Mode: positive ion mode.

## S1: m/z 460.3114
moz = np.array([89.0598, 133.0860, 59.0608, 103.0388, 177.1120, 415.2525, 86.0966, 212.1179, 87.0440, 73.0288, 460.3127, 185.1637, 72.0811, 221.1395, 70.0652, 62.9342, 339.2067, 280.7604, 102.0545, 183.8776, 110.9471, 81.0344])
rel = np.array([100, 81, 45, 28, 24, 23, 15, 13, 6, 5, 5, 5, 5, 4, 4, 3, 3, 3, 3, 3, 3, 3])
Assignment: [M+NH4]+ of C20H42O10; best candidate, uncertain: PEG-10EO, CCOCCOCCOCCOCCOCCOCCOCCOCCOCCO. Class: Organooxygen compounds. Estimated probability 0.51. Elutes at 114 s.
Annotated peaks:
460.3127 = C20H46NO10+ (precursor)
415.2525 = C18H39O10+
221.1395 = C10H21O5+
177.1120 = C8H17O4+
133.0860 = C6H13O3+
103.0388 = C4H7O3+
89.0598 = C4H9O2+
87.0440 = C4H7O2+
73.0288 = C3H5O2+
Candidates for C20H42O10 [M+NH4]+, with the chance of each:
PEG-10EO, CCOCCOCCOCCOCCOCCOCCOCCOCCOCCO, p=51%
other, p=49%

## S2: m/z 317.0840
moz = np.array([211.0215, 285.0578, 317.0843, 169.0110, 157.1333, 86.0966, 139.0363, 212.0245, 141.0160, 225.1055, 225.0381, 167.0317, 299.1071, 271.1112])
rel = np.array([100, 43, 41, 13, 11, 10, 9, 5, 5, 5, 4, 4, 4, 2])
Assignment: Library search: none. No confident formula. Losses from the precursor: CH4O to 285.0578. Small ions: 86.0966 C5H12N+. Elutes at 115 s.

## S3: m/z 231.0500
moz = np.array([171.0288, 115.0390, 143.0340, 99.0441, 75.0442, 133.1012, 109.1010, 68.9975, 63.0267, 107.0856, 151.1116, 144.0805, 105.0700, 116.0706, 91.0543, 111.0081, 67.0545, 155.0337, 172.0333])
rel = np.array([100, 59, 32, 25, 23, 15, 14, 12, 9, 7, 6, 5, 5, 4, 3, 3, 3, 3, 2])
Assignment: Ion C9H11O7+, likely [M+H]+ of C9H10O7; structure open. Estimated probability 0.89. Elutes at 115 s.
Annotated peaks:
171.0288 = C7H7O5+
143.0340 = C6H7O4+
115.0390 = C5H7O3+
99.0441 = C5H7O2+
75.0442 = C3H7O2+
68.9975 = C3HO2+
Candidates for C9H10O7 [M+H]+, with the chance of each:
dimethyl (2S)-4-methoxy-5-oxo-2H-furan-2,3-dicarboxylate, COC(=O)C1=C(OC)C(=O)OC1C(=O)OC, p=11%
COC(=O)C1=CC(=O)OC1(OC)C(=O)OC (in silico), p=3%
other, p=86%

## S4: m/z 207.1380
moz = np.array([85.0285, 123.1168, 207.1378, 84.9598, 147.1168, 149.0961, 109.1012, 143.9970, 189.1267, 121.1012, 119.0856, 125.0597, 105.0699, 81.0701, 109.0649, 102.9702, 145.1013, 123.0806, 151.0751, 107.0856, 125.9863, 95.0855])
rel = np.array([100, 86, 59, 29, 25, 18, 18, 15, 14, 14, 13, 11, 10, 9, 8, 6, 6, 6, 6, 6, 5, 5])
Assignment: Ion C13H19O2+, likely [M+H]+ of C13H18O2; structure open. Estimated probability 0.88. Elutes at 117 s.
Annotated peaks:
207.1378 = C13H19O2+ (precursor)
189.1267 = C13H17O+
151.0751 = C9H11O2+
149.0961 = C10H13O+
147.1168 = C11H15+
145.1013 = C11H13+
125.0597 = C7H9O2+
123.1168 = C9H15+
123.0806 = C8H11O+
121.1012 = C9H13+
119.0856 = C9H11+
109.1012 = C8H13+
109.0649 = C7H9O+
107.0856 = C8H11+
105.0699 = C8H9+
95.0855 = C7H11+
85.0285 = C4H5O2+
81.0701 = C6H9+

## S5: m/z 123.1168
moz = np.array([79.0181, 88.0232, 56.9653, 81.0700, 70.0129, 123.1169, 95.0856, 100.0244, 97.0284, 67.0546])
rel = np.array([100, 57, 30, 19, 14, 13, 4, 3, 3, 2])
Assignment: Ion formula probably C9H15+. Some main peaks are unassigned, so the spectrum may be mixed. Elutes at 118 s.

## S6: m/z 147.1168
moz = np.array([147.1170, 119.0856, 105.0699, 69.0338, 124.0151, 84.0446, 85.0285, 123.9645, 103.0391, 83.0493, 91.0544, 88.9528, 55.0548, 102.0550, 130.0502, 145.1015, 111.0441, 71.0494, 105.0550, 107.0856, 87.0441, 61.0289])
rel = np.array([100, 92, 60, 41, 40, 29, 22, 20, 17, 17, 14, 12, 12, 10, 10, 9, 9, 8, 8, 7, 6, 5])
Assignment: The ion is C11H15+. Possibly formed in the source. Elutes at 118 s.

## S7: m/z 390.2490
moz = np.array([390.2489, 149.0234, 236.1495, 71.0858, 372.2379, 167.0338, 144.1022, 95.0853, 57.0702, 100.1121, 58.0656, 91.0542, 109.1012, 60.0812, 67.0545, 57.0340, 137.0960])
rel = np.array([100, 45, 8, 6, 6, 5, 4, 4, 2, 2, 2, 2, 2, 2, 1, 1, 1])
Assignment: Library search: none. No confident formula. Losses from the precursor: H2O to 372.2379. Small ions: 144.1022 C7H14NO2+, 95.0853 C7H11+, 71.0858 C5H11+, 57.0702 C4H9+. Elutes at 120 s.

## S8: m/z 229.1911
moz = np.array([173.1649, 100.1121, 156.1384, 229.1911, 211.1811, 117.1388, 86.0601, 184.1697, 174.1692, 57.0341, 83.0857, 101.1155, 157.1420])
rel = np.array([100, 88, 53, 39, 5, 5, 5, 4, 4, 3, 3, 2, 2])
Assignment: [M+H]+ of C12H24N2O2, probably N-[6-(propanoylamino)hexyl]propanamide, CCC(=O)NCCCCCCNC(=O)CC. Class: Carboxylic acids and derivatives. Estimated probability 0.74. Elutes at 120 s.
Annotated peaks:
229.1911 = C12H25N2O2+ (precursor)
211.1811 = C12H23N2O+
184.1697 = C11H22NO+
173.1649 = C9H21N2O+
156.1384 = C9H18NO+
117.1388 = C6H17N2+
100.1121 = C6H14N+
86.0601 = C4H8NO+
Candidates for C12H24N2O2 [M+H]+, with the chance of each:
N-[6-(propanoylamino)hexyl]propanamide, CCC(=O)NCCCCCCNC(=O)CC, p=74%
other, p=26%

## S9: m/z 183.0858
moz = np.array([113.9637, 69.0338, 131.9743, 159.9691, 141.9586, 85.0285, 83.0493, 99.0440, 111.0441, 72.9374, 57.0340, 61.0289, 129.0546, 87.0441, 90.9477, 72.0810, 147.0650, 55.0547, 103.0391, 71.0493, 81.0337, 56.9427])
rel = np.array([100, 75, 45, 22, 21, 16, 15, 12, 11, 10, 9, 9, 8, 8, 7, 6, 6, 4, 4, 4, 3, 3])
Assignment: The ion is C6H15O6+. Some main peaks are unassigned, so the spectrum may be mixed. Elutes at 121 s.

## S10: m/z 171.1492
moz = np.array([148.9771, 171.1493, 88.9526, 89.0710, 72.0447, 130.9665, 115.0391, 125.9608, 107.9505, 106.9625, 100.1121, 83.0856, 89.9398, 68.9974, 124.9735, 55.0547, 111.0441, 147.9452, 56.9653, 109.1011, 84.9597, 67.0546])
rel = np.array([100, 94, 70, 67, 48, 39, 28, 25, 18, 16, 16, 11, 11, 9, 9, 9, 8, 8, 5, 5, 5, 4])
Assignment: Ion C9H19N2O+, likely [M+H]+ of C9H18N2O; structure open. Some main peaks are unassigned, so the spectrum may be mixed. Elutes at 122 s.

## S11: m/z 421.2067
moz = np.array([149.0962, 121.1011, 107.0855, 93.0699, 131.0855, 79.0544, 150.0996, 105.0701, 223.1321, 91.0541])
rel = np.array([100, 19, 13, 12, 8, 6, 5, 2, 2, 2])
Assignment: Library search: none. Candidate ion formulas, none certain: C19H33O10+, score 0.89; C20H29N4O6+, score 0.09. Top candidate: [M+H]+ of C19H32O10. Under C19H33O10+: assigned ions: 149.0962 C10H13O+, 131.0855 C10H11+, 121.1011 C9H13+, 107.0855 C8H11+, 93.0699 C7H9+, 79.0544 C6H7+. Elutes at 123 s.

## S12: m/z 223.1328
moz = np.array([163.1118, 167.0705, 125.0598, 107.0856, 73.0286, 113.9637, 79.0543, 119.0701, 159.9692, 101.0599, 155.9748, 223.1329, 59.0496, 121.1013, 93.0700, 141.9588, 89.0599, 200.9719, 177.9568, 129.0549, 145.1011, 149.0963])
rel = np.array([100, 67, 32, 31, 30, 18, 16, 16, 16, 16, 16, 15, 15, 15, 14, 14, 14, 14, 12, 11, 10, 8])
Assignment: Ion C13H19O3+, likely [M+H]+ of C13H18O3; structure open. Estimated probability 0.75. Elutes at 124 s.
Annotated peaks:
223.1329 = C13H19O3+ (precursor)
167.0705 = C9H11O3+
163.1118 = C11H15O+
149.0963 = C10H13O+
145.1011 = C11H13+
129.0549 = C6H9O3+
125.0598 = C7H9O2+
121.1013 = C9H13+
119.0701 = C5H11O3+
107.0856 = C8H11+
101.0599 = C5H9O2+
93.0700 = C7H9+
79.0543 = C6H7+
73.0286 = C3H5O2+
59.0496 = C3H7O+

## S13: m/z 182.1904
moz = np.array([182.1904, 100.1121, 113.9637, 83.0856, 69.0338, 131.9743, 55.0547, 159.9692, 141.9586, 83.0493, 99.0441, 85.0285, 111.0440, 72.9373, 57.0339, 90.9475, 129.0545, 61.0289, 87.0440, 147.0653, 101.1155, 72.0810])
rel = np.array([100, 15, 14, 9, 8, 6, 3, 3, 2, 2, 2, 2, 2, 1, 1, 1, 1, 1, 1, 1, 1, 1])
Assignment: Ion formula probably C12H24N+. Elutes at 127 s.

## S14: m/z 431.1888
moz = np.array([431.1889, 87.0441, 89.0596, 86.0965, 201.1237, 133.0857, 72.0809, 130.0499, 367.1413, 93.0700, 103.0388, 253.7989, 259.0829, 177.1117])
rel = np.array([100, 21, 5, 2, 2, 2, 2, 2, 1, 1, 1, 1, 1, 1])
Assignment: Ion C18H32NaO10+, likely [2M+Na]+ of C9H16O5; structure open. Another ion of the same compound would help confirm this. Estimated probability 0.77. Elutes at 127 s.
Annotated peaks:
431.1889 = C18H32NaO10+ (precursor)
177.1117 = C8H17O4+
133.0857 = C6H13O3+
103.0388 = C4H7O3+
93.0700 = C7H9+
89.0596 = C4H9O2+
87.0441 = C4H7O2+

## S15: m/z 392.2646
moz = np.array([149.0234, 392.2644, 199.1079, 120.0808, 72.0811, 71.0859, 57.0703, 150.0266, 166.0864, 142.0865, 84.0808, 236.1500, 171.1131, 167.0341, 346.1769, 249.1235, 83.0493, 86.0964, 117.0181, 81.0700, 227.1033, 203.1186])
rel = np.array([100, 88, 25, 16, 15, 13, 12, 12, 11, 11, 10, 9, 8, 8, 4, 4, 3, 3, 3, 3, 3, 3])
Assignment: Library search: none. No confident formula. Small ions: 142.0865 C7H12NO2+, 120.0808 C8H10N+, 84.0808 C5H10N+, 72.0811 C4H10N+, 71.0859 C5H11+, 57.0703 C4H9+. Elutes at 128 s.

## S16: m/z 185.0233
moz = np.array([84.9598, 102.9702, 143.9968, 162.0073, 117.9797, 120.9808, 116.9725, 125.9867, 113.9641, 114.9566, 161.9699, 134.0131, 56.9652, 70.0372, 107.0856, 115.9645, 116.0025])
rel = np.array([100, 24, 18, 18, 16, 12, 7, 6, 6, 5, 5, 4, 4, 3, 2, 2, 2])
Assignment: Probably not a sample metabolite as such: calcium adduct ion, CaC5H9N2O3+. Estimated probability 0.93. Elutes at 129 s.

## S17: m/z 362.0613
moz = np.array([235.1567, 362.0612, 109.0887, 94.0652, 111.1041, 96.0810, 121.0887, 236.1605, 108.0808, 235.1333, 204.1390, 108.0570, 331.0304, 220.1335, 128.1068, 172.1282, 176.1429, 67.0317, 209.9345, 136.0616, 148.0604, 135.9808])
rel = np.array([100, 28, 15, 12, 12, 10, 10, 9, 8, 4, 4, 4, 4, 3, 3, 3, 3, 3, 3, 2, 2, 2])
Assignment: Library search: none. No confident formula. Small ions: 108.0808 C7H10N+, 96.0810 C6H10N+, 94.0652 C6H8N+. Elutes at 130 s.

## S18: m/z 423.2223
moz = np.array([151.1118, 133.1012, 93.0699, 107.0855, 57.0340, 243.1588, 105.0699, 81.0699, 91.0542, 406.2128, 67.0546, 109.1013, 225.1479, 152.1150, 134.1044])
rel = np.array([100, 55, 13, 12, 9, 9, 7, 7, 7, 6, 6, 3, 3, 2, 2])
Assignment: Ion formula probably C20H31N4O6+. Another ion of the same compound would help confirm this. Estimated probability 0.68. Elutes at 131 s.
Annotated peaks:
243.1588 = C13H23O4+
151.1118 = C10H15O+
133.1012 = C10H13+
107.0855 = C8H11+
105.0699 = C8H9+
93.0699 = C7H9+
91.0542 = C7H7+
81.0699 = C6H9+
67.0546 = C5H7+
57.0340 = C3H5O+

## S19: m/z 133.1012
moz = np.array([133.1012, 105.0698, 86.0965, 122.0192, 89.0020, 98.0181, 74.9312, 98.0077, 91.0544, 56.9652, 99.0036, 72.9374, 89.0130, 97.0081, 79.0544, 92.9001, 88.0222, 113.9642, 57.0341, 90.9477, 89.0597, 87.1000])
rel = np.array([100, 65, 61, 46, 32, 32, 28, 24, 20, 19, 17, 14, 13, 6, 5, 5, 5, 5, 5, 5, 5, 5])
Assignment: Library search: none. No confident formula. Losses from the precursor: C2H4 to 105.0698, C3H6 to 91.0544. Small ions: 105.0698 C8H9+, 91.0544 C7H7+, 79.0544 C6H7+. Elutes at 132 s.

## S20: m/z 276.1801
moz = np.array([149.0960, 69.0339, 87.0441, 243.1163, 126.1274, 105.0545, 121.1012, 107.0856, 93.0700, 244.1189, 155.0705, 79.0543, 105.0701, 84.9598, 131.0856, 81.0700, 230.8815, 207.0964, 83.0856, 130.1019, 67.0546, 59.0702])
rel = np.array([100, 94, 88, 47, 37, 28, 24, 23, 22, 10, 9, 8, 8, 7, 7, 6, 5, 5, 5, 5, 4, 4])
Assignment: Ion formula probably C13H26NO5+. Estimated probability 0.79. Elutes at 134 s.
Annotated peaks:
149.0960 = C10H13O+
131.0856 = C10H11+
126.1274 = C8H16N+
121.1012 = C9H13+
107.0856 = C8H11+
105.0701 = C8H9+
105.0545 = C4H9O3+
93.0700 = C7H9+
87.0441 = C4H7O2+
83.0856 = C6H11+
81.0700 = C6H9+
79.0543 = C6H7+
69.0339 = C4H5O+
67.0546 = C5H7+

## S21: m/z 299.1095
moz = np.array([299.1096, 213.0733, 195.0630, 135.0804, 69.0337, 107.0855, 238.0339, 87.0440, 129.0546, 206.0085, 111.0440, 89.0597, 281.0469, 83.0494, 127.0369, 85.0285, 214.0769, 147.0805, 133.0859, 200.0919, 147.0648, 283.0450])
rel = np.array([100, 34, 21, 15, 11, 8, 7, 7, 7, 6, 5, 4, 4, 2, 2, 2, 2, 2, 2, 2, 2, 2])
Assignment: [M+Na]+ of C12H20O7; best candidate, uncertain: 3R-[3R-(3R-Hydroxybutyryloxy)-butyryloxy)buteric acid, CC(O)CC(=O)OC(C)CC(=O)OC(C)CC(=O)O. Estimated probability 0.68. Elutes at 135 s.
Annotated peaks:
299.1096 = C12H20NaO7+ (precursor)
213.0733 = C8H14NaO5+
195.0630 = C8H12NaO4+
147.0805 = C10H11O+
147.0648 = C6H11O4+
135.0804 = C9H11O+
133.0859 = C6H13O3+
129.0546 = C6H9O3+
127.0369 = C4H8NaO3+
111.0440 = C6H7O2+
107.0855 = C8H11+
89.0597 = C4H9O2+
87.0440 = C4H7O2+
85.0285 = C4H5O2+
83.0494 = C5H7O+
69.0337 = C4H5O+
Candidates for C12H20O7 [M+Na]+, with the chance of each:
3R-[3R-(3R-Hydroxybutyryloxy)-butyryloxy)buteric acid, CC(O)CC(=O)OC(C)CC(=O)OC(C)CC(=O)O, p=68%
other, p=32%

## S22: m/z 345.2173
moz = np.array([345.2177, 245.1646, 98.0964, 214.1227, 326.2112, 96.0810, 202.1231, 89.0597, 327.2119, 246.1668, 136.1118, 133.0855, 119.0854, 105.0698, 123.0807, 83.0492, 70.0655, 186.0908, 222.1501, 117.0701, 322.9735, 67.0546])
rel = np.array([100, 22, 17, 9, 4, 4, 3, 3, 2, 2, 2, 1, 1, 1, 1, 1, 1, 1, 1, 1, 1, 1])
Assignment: Ion formula probably C20H29N2O3+. A better scan would help confirm this. Estimated probability 0.78. Elutes at 136 s.
Annotated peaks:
345.2177 = C20H29N2O3+ (precursor)
245.1646 = C15H21N2O+
214.1227 = C14H16NO+
202.1231 = C13H16NO+
136.1118 = C9H14N+
98.0964 = C6H12N+
96.0810 = C6H10N+

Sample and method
Source given for the study: environmental samples
Instrument: Q Exactive
Preparation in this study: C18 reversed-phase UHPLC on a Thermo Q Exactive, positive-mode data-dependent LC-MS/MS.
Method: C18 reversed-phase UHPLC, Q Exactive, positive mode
Project: EMP 500 Metabolomics
Tags: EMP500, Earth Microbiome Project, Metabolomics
